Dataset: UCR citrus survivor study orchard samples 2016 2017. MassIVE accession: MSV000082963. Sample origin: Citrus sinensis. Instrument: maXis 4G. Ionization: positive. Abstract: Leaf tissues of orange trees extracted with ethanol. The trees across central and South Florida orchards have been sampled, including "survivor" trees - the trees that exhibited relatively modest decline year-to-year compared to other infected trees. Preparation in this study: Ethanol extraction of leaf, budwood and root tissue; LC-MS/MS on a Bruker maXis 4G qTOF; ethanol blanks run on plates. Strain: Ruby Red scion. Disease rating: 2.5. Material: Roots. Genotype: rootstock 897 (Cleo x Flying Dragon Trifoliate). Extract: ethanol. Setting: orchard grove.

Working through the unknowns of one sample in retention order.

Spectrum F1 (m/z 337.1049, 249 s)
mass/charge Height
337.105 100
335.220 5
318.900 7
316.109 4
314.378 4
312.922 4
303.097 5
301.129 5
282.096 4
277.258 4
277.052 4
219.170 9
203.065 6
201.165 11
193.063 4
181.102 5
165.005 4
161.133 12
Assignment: No annotation.

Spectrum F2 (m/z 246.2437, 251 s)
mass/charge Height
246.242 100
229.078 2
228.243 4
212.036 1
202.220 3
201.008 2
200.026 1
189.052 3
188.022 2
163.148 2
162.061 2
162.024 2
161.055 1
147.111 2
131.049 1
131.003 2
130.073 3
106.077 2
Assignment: Tentative composition C14H32NO2+. A better scan would help confirm this.

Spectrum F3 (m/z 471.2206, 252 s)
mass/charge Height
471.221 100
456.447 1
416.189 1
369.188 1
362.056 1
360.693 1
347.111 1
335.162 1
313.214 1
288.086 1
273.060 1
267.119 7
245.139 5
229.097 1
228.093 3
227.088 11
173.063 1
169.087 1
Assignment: Likely formula C21H36O10 ([M+Na]+, ion C21H36NaO10+). A better scan would help confirm this. Estimated probability 0.92.
Peaks: 471.221 C21H36NaO10+ precursor; 313.214 C19H30NaO2+; 273.060 C11H13O8+; 245.139 C12H21O5+; 227.088 C9H16NaO5+

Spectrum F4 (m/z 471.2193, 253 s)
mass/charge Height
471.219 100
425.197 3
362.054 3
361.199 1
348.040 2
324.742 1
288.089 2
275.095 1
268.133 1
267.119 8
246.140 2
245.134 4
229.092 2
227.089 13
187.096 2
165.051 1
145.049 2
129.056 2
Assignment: Likely formula C21H36O10 ([M+Na]+, ion C21H36NaO10+). A better scan would help confirm this. Estimated probability 0.92.
Peaks: 471.219 C21H36NaO10+ precursor; 361.199 C19H30NaO5+; 275.095 C8H19O10+; 245.134 C10H22NaO5+; 187.096 C9H15O4+; 165.051 C7H10NaO3+; 145.049 C6H9O4+

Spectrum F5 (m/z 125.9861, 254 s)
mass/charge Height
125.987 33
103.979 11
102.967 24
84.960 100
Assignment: Reads as iron adduct ion (FeC3H6N2+). A better scan would help confirm this. Estimated probability 0.87.

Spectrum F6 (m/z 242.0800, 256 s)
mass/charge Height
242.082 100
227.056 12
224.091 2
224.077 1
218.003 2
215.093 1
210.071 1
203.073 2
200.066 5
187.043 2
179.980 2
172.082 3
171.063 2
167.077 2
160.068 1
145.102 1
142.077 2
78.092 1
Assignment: The ion is C14H12NO3+. A better scan would help confirm this.

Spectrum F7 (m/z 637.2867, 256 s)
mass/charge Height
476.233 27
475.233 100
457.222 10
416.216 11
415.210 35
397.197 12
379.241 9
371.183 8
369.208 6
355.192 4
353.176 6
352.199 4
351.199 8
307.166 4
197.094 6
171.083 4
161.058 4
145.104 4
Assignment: Likely formula C32H44O13 ([M+H]+, ion C32H45O13+). Estimated probability 0.89.
Peaks: 475.233 C26H35O8+; 457.222 C26H33O7+; 415.210 C24H31O6+; 397.197 C24H29O5+; 379.241 C29H31+; 371.183 C22H27O5+; 369.208 C16H33O9+; 351.199 C16H31O8+; 307.166 C21H23O2+; 197.094 C14H13O+

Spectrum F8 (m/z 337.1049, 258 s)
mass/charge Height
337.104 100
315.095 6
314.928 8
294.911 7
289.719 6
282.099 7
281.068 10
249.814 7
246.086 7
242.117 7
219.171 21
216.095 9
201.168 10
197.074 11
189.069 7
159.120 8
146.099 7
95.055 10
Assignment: The ion is C18H18NaO5+. Another ion of the same compound would help confirm this.

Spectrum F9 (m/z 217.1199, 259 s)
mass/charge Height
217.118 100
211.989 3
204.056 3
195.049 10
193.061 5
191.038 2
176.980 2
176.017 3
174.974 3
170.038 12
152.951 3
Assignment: The ion is C12H18NaO2+. Another ion of the same compound would help confirm this.

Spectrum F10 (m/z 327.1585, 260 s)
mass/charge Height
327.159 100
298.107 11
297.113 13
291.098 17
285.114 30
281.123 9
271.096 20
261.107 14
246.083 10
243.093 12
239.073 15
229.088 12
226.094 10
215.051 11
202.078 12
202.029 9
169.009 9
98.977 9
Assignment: Tentative composition C20H23O4+.

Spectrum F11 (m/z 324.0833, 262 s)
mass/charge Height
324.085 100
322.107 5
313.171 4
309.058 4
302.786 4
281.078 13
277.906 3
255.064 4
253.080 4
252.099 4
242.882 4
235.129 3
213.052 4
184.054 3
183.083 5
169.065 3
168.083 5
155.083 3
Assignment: The ion is C16H15NNaO5+. Another ion of the same compound would help confirm this.

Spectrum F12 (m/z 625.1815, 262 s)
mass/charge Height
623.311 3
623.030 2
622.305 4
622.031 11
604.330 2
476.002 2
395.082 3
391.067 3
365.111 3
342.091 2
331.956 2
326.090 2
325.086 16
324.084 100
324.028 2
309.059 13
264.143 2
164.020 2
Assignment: Likely formula C16H15NO5 ([2M+Na]+, ion C32H30N2NaO10+). Another ion of the same compound would help confirm this. Estimated probability 0.83.

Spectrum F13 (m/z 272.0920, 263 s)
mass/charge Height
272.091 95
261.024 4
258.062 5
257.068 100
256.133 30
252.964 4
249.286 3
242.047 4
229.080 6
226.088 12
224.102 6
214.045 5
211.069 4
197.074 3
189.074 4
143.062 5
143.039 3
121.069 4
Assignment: Likely formula C15H13NO4 ([M+H]+, ion C15H14NO4+). A better scan would help confirm this. Estimated probability 0.93.

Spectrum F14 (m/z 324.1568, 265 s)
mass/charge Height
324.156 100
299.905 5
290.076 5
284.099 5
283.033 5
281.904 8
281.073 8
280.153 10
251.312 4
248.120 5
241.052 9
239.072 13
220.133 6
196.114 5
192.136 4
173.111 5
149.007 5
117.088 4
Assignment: Tentative composition C20H22NO3+. A better scan would help confirm this.

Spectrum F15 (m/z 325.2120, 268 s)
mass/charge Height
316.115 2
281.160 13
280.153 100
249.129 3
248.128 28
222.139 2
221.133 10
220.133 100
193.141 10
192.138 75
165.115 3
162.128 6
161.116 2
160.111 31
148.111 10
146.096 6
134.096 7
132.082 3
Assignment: Likely formula C17H25NO4 ([M+NH4]+, ion C17H29N2O4+). Estimated probability 0.72.
Ranked candidates for C17H25NO4 [M+NH4]+: COCC(=O)N(c1c(C)cccc1C)C(C)C(=O)OC(C)C, p=0.34; not listed, p=0.66
Peaks: 280.153 C15H22NO4+ loss of C2H7N; 248.128 C14H18NO3+ loss of C3H11NO; 220.133 C13H18NO2+; 192.138 C12H18NO+; 162.128 C11H16N+; 160.111 C11H14N+; 148.111 C10H14N+; 146.096 C10H12N+; 134.096 C9H12N+

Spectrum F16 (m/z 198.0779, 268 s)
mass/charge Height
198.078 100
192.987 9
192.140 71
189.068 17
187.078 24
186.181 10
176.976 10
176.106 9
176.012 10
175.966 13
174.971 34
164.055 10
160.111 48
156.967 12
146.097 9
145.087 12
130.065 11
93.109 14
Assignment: Fragments with one fitting formula: 130.065 C9H8N+. Often a marker: 130.065 (indole methylene); isomers are possible.

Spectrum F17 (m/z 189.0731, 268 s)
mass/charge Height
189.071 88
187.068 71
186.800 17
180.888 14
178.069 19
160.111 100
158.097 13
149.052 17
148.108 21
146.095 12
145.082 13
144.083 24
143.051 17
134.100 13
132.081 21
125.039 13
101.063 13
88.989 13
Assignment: Losses from the precursor: CO2 to 145.082.

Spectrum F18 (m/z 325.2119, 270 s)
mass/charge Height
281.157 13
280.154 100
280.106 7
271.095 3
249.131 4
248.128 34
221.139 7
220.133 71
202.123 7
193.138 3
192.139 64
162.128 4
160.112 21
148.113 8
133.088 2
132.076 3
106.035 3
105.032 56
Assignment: Tentative composition C17H29N2O4+. Estimated probability 0.72.
Ranked candidates for C17H25NO4 [M+NH4]+: COCC(=O)N(c1c(C)cccc1C)C(C)C(=O)OC(C)C, p=0.34; not listed, p=0.66
Peaks: 280.154 C15H22NO4+ loss of C2H7N; 248.128 C14H18NO3+ loss of C3H11NO; 220.133 C13H18NO2+; 160.112 C11H14N+; 105.032 C7H5O+

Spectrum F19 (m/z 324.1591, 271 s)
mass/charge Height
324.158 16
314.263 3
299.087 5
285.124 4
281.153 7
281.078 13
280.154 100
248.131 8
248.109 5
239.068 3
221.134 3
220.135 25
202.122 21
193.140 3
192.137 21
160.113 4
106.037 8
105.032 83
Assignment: Tentative composition C20H22NO3+. A better scan would help confirm this.

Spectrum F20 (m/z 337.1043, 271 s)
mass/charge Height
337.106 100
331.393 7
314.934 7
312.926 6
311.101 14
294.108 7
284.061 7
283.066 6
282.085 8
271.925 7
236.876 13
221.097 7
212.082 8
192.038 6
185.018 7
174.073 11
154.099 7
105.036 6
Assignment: The ion is C18H18NaO5+. Another ion of the same compound would help confirm this.

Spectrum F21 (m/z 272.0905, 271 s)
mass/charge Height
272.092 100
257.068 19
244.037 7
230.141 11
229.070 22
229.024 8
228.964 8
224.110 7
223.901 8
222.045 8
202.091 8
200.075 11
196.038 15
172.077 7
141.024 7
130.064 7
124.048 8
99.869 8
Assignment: Tentative composition C15H14NO4+. A better scan would help confirm this.

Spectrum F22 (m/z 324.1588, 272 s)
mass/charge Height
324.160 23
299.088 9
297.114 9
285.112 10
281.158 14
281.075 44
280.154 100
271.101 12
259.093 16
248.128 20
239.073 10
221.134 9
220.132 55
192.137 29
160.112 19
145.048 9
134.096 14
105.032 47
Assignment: Tentative composition C20H22NO3+. A better scan would help confirm this.

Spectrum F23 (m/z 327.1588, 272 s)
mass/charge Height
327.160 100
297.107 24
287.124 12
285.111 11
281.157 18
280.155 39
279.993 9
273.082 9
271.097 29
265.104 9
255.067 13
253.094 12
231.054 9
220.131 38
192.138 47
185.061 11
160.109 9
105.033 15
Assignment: Tentative composition C20H23O4+.

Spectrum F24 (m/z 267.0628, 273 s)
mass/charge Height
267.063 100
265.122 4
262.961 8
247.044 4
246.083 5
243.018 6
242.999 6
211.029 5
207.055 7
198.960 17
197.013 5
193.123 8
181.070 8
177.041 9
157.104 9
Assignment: The ion is C14H12NaO4+. Another ion of the same compound would help confirm this.

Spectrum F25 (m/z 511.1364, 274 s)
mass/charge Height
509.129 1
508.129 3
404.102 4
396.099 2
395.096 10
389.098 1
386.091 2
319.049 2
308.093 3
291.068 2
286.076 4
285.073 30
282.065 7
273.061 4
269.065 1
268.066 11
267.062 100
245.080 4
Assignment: Tentative composition C28H24NaO8+. Estimated probability 0.67.
Peaks: 245.080 C14H13O4+
